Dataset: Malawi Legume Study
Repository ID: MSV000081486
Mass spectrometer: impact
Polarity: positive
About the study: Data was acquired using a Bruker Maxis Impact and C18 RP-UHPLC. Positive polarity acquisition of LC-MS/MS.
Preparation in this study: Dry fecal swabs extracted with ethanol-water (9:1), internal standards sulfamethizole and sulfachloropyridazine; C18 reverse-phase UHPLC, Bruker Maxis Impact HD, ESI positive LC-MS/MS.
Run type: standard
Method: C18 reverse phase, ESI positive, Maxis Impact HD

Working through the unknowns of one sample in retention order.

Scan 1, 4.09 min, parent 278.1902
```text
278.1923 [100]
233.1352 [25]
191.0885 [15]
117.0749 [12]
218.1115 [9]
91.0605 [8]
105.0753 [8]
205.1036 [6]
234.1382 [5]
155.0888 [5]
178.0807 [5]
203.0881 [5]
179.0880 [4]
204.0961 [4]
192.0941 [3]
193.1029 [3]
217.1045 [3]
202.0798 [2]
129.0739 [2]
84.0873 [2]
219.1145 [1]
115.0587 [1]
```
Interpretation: Ion formula C20H24N+; adduct and structure open. A better scan would help confirm this.

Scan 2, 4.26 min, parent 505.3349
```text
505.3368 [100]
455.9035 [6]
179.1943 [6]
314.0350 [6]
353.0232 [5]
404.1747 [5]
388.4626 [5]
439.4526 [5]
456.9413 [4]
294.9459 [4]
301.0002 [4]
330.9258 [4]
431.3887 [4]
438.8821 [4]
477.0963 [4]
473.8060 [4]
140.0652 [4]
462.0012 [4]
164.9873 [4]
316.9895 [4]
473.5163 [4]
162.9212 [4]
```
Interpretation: Ion formula C24H50NaO9+; adduct and structure open. This ion alone may not settle the call.

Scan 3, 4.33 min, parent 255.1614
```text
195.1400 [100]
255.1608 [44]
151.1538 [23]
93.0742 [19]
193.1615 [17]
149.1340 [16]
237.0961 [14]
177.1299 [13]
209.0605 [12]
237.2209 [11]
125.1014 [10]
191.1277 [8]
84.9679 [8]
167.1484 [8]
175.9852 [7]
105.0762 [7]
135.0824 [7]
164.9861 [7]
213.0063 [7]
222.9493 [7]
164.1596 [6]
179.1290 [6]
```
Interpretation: Ion formula probably C14H23O4+. A better scan would help confirm this. Some main peaks are unassigned, so the spectrum may be mixed.

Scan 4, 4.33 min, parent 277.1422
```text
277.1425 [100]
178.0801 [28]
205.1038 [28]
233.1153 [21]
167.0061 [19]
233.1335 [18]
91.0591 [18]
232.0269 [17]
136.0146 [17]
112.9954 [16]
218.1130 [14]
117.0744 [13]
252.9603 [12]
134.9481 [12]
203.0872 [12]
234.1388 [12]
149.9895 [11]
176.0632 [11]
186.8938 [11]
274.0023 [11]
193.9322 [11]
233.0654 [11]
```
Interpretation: Ion formula probably C14H22NaO4+. This ion alone may not settle the call. Some main peaks are unassigned, so the spectrum may be mixed.

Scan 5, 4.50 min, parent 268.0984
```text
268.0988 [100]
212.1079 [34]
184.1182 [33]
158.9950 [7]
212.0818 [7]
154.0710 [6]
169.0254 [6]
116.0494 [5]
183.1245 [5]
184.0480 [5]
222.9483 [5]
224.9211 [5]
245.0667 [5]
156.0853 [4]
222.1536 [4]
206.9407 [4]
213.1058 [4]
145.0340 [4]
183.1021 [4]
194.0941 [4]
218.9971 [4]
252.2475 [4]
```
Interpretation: Ion formula probably C16H14NO3+. A better scan would help confirm this.

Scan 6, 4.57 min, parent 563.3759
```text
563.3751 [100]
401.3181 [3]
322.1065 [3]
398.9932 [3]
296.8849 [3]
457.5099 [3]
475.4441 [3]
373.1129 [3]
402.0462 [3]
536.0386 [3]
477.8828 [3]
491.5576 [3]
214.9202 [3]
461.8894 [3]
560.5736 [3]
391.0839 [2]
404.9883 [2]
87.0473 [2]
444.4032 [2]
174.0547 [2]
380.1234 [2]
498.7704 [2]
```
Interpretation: Ion formula probably C27H56NaO10+. This ion alone may not settle the call.

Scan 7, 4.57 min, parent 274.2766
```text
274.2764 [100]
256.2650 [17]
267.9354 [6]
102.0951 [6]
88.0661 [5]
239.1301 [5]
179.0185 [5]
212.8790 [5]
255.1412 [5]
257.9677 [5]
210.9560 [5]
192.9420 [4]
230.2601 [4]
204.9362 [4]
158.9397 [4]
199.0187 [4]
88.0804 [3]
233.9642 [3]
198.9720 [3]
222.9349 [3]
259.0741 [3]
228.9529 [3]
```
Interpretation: Ion formula C16H36NO2+; adduct and structure open. A better scan would help confirm this.

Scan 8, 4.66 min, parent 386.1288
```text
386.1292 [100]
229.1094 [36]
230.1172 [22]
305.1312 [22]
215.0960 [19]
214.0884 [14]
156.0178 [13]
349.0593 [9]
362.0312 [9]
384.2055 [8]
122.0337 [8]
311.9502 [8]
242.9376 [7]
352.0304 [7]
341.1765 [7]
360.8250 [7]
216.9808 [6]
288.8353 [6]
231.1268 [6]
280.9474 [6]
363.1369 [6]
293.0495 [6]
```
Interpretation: Ion formula probably C18H20N5O3S+.
